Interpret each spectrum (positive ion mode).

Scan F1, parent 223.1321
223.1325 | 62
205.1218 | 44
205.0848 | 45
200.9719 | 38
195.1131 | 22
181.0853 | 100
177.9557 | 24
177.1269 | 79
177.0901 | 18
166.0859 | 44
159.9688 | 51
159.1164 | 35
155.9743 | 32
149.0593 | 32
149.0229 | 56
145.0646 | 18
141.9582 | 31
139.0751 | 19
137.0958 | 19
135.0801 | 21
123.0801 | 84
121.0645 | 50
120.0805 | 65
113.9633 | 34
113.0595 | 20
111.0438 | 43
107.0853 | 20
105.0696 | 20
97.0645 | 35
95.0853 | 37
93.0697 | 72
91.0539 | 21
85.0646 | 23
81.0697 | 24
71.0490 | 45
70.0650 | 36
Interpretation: Losses from the precursor: H2O to 205.1218, C3H6 to 181.0853, CH2O2 to 177.1269, CH2O2 + H2O to 159.1164. Low-mass fragments fit 166.0859 C9H12NO2+, 159.1164 C12H15+, 139.0751 C8H11O2+, 137.0958 C9H13O+, 135.0801 C9H11O+, 123.0801 C8H11O+, 121.0645 C8H9O+, 113.0595 C6H9O2+, 111.0438 C6H7O2+, 107.0853 C8H11+, 105.0696 C8H9+, 97.0645 C6H9O+, 95.0853 C7H11+, 93.0697 C7H9+, 91.0539 C7H7+, 85.0646 C5H9O+, 81.0697 C6H9+, 71.0490 C4H7O+, 70.0650 C4H8N+. RT = 0.8 min

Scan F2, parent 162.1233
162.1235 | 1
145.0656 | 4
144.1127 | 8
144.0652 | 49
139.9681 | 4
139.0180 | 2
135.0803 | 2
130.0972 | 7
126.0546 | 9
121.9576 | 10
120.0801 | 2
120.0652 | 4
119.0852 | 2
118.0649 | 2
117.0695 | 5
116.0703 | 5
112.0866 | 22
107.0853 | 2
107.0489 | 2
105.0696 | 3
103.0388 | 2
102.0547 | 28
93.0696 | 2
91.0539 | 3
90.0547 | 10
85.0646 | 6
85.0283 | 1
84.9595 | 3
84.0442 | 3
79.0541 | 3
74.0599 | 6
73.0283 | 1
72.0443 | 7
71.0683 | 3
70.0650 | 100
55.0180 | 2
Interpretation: Ion C6H16N3O2+, likely [M+H]+ of C6H15N3O2; structure open. Confidence 0.82. RT = 0.4 min.
Peak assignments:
- 70.0650 C4H8N+ (loss of C2H8N2O2)
- 72.0443 C3H6NO+ (loss of C3H10N2O)
- 74.0599 C3H8NO+ (loss of C3H8N2O)
- 85.0646 C5H9O+ (loss of CH7N3O)
- 90.0547 C3H8NO2+ (loss of C3H8N2)
- 102.0547 C4H8NO2+ (loss of C2H8N2)
- 112.0866 C5H10N3+ (loss of CH6O2)
- 116.0703 C5H10NO2+ (loss of CH6N2)
- 130.0972 C5H12N3O+ (loss of CH4O)
- 144.1127 C6H14N3O+ (loss of H2O)
- 162.1235 C6H16N3O2+ (precursor)

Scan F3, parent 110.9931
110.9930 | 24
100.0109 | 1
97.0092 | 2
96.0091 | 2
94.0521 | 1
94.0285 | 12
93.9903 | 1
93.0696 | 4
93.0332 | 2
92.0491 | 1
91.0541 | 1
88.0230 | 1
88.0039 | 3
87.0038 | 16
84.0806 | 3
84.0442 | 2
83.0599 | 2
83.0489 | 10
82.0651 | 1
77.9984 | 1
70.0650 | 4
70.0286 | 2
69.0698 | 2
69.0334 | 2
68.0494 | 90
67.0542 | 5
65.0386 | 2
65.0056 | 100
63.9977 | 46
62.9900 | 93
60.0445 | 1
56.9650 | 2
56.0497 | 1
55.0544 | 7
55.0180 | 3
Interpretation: Losses from the precursor: CH4S to 62.9900. RT = 0.6 min

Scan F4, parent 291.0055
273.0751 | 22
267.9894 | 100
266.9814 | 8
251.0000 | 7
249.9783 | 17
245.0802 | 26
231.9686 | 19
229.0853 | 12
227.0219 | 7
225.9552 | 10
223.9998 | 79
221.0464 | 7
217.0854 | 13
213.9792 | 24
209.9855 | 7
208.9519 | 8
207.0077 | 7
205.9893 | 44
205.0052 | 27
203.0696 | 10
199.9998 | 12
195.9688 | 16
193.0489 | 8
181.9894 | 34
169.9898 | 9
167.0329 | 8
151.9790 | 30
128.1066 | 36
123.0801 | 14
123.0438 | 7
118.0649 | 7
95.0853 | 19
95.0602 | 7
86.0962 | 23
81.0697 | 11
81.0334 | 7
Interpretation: Reads as iron adduct ion (FeC11H11N2O4+). This scan alone may not settle the call. Confidence 0.88. RT = 1.6 min

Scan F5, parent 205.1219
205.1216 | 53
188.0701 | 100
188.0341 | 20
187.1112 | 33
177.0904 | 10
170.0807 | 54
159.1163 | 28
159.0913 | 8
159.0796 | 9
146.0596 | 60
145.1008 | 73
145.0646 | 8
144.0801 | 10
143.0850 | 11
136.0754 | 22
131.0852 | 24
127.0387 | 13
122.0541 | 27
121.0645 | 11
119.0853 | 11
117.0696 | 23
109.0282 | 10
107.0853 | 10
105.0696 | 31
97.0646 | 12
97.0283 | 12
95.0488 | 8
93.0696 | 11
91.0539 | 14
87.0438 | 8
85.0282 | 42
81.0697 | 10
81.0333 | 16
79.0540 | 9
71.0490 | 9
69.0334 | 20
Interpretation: Ion formula C13H17O2+; adduct and structure open. Confidence 0.97. RT = 1.1 min.
Peak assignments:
- 69.0334 C4H5O+
- 71.0490 C4H7O+
- 79.0540 C6H7+
- 81.0333 C5H5O+
- 81.0697 C6H9+
- 85.0282 C4H5O2+
- 87.0438 C4H7O2+
- 91.0539 C7H7+
- 93.0696 C7H9+
- 95.0488 C6H7O+
- 97.0283 C5H5O2+
- 97.0646 C6H9O+
- 105.0696 C8H9+
- 107.0853 C8H11+ (loss of C5H6O2)
- 109.0282 C6H5O2+ (loss of C7H12)
- 117.0696 C9H9+ (loss of C4H8O2)
- 119.0853 C9H11+ (loss of C4H6O2)
- 121.0645 C8H9O+ (loss of C5H8O)
- 131.0852 C10H11+ (loss of C3H6O2)
- 143.0850 C11H11+ (loss of C2H6O2)
- 145.0646 C10H9O+ (loss of C3H8O)
- 145.1008 C11H13+ (loss of C2H4O2)
- 159.0796 C11H11O+ (loss of C2H6O)
- 159.1163 C12H15+ (loss of CH2O2)
- 177.0904 C11H13O2+ (loss of C2H4)
- 187.1112 C13H15O+ (loss of H2O)
- 205.1216 C13H17O2+ (precursor)

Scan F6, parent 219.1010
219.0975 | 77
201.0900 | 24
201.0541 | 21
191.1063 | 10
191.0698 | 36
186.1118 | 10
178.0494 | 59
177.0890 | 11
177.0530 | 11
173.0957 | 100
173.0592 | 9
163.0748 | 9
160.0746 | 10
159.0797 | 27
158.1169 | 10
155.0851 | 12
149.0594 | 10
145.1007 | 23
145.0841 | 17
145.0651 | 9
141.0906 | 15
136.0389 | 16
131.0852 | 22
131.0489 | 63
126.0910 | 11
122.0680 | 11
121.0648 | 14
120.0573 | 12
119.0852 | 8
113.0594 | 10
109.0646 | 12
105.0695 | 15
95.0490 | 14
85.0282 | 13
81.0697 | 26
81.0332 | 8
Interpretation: Losses from the precursor: H2O to 201.0900, C2H4 to 191.0698, CH2O2 to 173.0957, C2H4O2 to 159.0797. Low-mass fragments fit 158.1169 C8H16NO2+, 155.0851 C12H11+, 145.1007 C11H13+, 141.0906 C8H13O2+, 131.0852 C10H11+, 126.0910 C7H12NO+, 121.0648 C8H9O+, 119.0852 C9H11+, 113.0594 C6H9O2+, 109.0646 C7H9O+, 105.0695 C8H9+, 95.0490 C6H7O+, 85.0282 C4H5O2+, 81.0697 C6H9+, 81.0332 C5H5O+. RT = 1.5 min

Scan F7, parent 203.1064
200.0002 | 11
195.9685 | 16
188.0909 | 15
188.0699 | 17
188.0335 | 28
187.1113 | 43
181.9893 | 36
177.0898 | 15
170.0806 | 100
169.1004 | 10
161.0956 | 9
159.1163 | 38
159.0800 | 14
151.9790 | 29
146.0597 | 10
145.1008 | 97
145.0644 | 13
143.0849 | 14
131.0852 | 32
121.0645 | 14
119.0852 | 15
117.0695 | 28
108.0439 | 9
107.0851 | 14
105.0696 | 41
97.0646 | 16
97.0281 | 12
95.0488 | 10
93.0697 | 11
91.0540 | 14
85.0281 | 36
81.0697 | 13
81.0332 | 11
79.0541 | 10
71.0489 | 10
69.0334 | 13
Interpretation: Ion formula C13H15O2+; adduct and structure open. This ion alone may not settle the call. Confidence 0.91. RT = 1.3 min.
Peak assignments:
- 69.0334 C4H5O+
- 71.0489 C4H7O+
- 79.0541 C6H7+
- 81.0332 C5H5O+
- 81.0697 C6H9+
- 85.0281 C4H5O2+
- 91.0540 C7H7+
- 93.0697 C7H9+
- 95.0488 C6H7O+
- 97.0281 C5H5O2+
- 97.0646 C6H9O+
- 105.0696 C8H9+ (loss of C5H6O2)
- 107.0851 C8H11+ (loss of C5H4O2)
- 117.0695 C9H9+ (loss of C4H6O2)
- 119.0852 C9H11+ (loss of C4H4O2)
- 121.0645 C8H9O+ (loss of C5H6O)
- 131.0852 C10H11+ (loss of C3H4O2)
- 143.0849 C11H11+ (loss of C2H4O2)
- 145.0644 C10H9O+ (loss of C3H6O)
- 145.1008 C11H13+ (loss of C2H2O2)
- 159.0800 C11H11O+ (loss of C2H4O)
- 159.1163 C12H15+ (loss of CO2)
- 161.0956 C11H13O+ (loss of C2H2O)
- 177.0898 C11H13O2+ (loss of C2H2)

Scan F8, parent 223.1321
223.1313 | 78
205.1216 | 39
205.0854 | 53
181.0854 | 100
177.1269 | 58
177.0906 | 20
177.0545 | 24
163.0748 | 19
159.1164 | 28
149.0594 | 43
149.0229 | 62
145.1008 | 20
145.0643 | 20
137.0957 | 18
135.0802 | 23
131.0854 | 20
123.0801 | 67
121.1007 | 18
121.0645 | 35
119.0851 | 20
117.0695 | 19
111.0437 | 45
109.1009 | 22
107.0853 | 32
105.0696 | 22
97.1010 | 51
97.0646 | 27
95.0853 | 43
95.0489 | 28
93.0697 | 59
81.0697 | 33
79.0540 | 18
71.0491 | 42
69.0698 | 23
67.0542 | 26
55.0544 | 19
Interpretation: Ion C13H19O3+, likely [M+H]+ of C13H18O3; structure open. Confidence 0.77. RT = 0.1 min.
Peak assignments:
- 55.0544 C4H7+
- 67.0542 C5H7+
- 69.0698 C5H9+
- 71.0491 C4H7O+
- 79.0540 C6H7+
- 81.0697 C6H9+
- 93.0697 C7H9+
- 95.0489 C6H7O+
- 95.0853 C7H11+
- 97.0646 C6H9O+
- 97.1010 C7H13+
- 105.0696 C8H9+
- 107.0853 C8H11+
- 109.1009 C8H13+
- 111.0437 C6H7O2+
- 117.0695 C9H9+
- 119.0851 C9H11+
- 121.0645 C8H9O+
- 121.1007 C9H13+
- 123.0801 C8H11O+
- 131.0854 C10H11+ (loss of C3H8O3)
- 135.0802 C9H11O+ (loss of C4H8O2)
- 137.0957 C9H13O+ (loss of C4H6O2)
- 145.0643 C10H9O+ (loss of C3H10O2)
- 145.1008 C11H13+ (loss of C2H6O3)
- 149.0594 C9H9O2+ (loss of C4H10O)
- 159.1164 C12H15+ (loss of CH2O2 + H2O)
- 163.0748 C10H11O2+ (loss of C3H8O)
- 177.0906 C11H13O2+ (loss of C2H6O)
- 177.1269 C12H17O+ (loss of CH2O2)
- 181.0854 C10H13O3+ (loss of C3H6)
- 205.1216 C13H17O2+ (loss of H2O)
- 223.1313 C13H19O3+ (precursor)

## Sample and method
Sample origin: Alternaria
Mass spectrometer: Q Exactive
Run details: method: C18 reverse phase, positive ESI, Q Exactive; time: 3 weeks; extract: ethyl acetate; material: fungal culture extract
Data set: Chemical and Genetic Fungal Diversity
Tags: LCMS, ALTERNARIA
